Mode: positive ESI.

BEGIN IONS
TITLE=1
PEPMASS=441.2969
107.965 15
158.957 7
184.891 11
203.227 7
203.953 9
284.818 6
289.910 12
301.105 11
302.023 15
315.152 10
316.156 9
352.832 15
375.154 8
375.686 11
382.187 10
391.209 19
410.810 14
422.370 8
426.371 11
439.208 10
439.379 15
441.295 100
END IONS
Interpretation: Tentative composition C26H42NaO4+. This ion alone may not settle the call. Some main peaks are unassigned, so the spectrum may be mixed. Retention 9.0 min.

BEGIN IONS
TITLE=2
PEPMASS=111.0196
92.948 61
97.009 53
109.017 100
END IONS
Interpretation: Tentative composition C2H8O3P+. This scan alone may not settle the call. Some main peaks are unassigned, so the spectrum may be mixed. Retention 8.7 min.

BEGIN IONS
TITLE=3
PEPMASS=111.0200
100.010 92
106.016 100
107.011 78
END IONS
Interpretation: Tentative composition C2H8O3P+. This scan alone may not settle the call. Some main peaks are unassigned, so the spectrum may be mixed. Retention 8.3 min.

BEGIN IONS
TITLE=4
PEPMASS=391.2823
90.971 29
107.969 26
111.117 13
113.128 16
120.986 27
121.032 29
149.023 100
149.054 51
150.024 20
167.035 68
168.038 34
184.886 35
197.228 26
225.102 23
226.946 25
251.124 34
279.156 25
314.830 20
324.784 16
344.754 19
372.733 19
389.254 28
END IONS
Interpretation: Assigned ions: 197.228 C14H29+, 149.023 C8H5O3+, 111.117 C8H15+. Tentative composition C24H39O4+. Some main peaks are unassigned, so the spectrum may be mixed. Retention 8.8 min.

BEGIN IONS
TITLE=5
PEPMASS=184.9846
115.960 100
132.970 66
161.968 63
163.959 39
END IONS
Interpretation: Reads as inorganic or metal-containing ion. This scan alone may not settle the call. Retention 8.6 min.

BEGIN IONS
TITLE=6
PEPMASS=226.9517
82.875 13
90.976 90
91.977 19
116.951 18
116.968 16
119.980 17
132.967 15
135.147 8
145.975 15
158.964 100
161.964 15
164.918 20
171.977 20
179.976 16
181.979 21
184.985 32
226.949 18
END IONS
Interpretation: Probably not a sample metabolite as such: salt cluster ion, C3H3O6Na4+. This scan alone may not settle the call. Retention 9.4 min.

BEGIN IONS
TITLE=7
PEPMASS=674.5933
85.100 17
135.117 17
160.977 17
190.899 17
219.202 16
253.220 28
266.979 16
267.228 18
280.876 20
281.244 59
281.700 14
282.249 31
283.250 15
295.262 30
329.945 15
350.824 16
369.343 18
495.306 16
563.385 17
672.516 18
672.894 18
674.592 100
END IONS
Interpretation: Low-mass fragments fit 135.117 C10H15+, 85.100 C6H13+. No confident formula. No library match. Retention 9.3 min.

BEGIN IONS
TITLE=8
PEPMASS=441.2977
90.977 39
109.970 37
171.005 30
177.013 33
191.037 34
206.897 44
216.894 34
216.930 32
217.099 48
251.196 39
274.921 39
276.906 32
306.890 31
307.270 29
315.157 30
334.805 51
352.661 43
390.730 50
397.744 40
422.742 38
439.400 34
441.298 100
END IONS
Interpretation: Tentative composition C26H42NaO4+. This ion alone may not settle the call. Some main peaks are unassigned, so the spectrum may be mixed. Retention 9.0 min.

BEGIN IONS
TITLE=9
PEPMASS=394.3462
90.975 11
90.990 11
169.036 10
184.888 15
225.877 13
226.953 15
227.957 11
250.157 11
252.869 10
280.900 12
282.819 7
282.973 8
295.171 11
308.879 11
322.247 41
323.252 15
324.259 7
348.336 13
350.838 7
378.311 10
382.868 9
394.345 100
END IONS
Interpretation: Ion formula C28H44N+; adduct and structure open. This scan alone may not settle the call. Some main peaks are unassigned, so the spectrum may be mixed. Retention 9.4 min.

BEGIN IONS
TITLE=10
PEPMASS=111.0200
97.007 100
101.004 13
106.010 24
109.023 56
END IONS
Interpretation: Tentative composition C2H8O3P+. This scan alone may not settle the call. Retention 9.3 min.

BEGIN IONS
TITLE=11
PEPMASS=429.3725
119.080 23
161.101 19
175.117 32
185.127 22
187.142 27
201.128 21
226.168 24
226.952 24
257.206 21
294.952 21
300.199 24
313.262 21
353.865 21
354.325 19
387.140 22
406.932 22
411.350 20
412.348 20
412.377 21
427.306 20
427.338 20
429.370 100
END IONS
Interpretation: Tentative composition C29H49O2+. This scan alone may not settle the call. Some main peaks are unassigned, so the spectrum may be mixed. Retention 8.9 min.

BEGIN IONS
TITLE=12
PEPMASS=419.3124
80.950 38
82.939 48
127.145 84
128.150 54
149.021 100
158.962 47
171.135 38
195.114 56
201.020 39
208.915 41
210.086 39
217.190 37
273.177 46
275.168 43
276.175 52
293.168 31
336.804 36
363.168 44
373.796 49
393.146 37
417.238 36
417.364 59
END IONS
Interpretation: Tentative composition C26H43O4+. This scan alone may not settle the call. Some main peaks are unassigned, so the spectrum may be mixed. Retention 9.0 min.

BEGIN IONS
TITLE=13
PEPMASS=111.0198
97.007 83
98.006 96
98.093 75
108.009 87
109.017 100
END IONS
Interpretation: Tentative composition C2H8O3P+. This scan alone may not settle the call. Some main peaks are unassigned, so the spectrum may be mixed. Retention 8.6 min.

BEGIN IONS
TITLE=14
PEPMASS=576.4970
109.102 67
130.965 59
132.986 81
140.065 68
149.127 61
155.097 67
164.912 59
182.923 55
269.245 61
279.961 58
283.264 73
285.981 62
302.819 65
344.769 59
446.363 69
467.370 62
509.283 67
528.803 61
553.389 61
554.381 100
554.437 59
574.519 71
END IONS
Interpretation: Tentative composition C34H67NNaO4+. This ion alone may not settle the call. Some main peaks are unassigned, so the spectrum may be mixed. Retention 9.4 min.

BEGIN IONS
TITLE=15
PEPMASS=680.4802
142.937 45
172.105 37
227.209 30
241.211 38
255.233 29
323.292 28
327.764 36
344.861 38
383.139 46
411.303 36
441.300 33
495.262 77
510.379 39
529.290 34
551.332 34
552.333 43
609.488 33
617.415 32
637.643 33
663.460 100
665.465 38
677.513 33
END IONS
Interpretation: Tentative composition C42H67NO4P+. This scan alone may not settle the call. Retention 9.2 min.

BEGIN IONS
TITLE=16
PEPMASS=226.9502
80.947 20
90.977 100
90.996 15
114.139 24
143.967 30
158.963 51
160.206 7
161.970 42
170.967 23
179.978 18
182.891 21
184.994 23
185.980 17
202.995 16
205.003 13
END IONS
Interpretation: Reads as inorganic or metal-containing ion. This scan alone may not settle the call. Retention 9.1 min.

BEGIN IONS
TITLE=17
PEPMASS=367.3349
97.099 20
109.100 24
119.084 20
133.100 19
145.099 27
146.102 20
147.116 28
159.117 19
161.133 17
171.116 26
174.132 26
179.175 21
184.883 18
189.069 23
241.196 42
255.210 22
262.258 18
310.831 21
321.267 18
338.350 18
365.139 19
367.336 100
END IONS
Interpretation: Tentative composition C27H43+. This scan alone may not settle the call. Retention 8.2 min.

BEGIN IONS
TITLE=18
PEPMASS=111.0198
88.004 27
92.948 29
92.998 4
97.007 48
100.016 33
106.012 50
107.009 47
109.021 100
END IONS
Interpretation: Tentative composition C2H8O3P+. This scan alone may not settle the call. Some main peaks are unassigned, so the spectrum may be mixed. Retention 9.0 min.

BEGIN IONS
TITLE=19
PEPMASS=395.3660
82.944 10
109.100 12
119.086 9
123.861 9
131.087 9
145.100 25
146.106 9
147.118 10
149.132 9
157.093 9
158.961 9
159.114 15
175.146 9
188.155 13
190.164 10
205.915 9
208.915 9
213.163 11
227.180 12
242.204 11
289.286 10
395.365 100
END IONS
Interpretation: Tentative composition C29H47+. This scan alone may not settle the call. Retention 8.7 min.

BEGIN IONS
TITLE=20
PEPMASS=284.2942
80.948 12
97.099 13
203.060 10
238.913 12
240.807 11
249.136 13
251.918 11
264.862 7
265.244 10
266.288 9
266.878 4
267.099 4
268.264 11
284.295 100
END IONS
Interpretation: Tentative composition C18H38NO+. Retention 8.7 min.

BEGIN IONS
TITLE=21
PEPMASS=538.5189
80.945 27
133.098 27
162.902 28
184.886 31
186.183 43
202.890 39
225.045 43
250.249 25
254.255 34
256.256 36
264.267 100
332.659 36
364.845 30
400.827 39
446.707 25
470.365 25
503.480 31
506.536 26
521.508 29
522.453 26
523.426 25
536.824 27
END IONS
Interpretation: Losses from the precursor: H2O + NH3 to 503.480. Main product ions: 503.480 C34H63O2+, 264.267 C18H34N+. Tentatively the lipid Cer 34:0;O3 (C34H69NO4, [M+H-H2O]+). Some main peaks are unassigned, so the spectrum may be mixed. Retention 8.6 min.

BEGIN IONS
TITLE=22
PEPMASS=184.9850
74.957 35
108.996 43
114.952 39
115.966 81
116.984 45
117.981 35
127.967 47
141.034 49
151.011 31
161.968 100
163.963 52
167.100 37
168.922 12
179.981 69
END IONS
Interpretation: Reads as inorganic or metal-containing ion. This scan alone may not settle the call. Retention 9.2 min.

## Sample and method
Organism: Homo sapiens
Acquired on: maXis
Time: week 0.5
Treatment: personal products before study
Clinical group: healthy
Method: C18 positive ESI, maXis Q-TOF
Material: skin swab, Foot
Study: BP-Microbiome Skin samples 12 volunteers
